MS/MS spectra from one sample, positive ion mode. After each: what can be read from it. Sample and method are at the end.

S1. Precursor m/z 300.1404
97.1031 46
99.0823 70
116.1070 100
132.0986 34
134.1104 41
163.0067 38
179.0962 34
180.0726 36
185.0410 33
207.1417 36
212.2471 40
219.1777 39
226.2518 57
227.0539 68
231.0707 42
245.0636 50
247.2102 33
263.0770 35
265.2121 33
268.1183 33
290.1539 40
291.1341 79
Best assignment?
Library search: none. No formula scored well. Small ions: 116.1070 C6H14NO+. Elutes at 4.8 min.

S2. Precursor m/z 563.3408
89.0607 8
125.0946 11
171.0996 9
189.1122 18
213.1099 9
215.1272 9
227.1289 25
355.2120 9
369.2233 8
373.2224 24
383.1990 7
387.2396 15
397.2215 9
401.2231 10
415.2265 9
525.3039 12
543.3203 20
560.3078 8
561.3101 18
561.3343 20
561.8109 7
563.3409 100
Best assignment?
Ion formula C26H52NaO11+; adduct and structure open. This ion alone may not settle the call. Elutes at 4.8 min.

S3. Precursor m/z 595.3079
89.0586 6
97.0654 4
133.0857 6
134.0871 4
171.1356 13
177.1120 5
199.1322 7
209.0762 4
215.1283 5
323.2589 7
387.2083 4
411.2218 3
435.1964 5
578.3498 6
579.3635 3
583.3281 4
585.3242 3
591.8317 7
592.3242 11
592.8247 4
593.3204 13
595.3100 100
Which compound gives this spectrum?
Ion formula probably C29H48NaO11+. This ion alone may not settle the call. Elutes at 4.8 min.
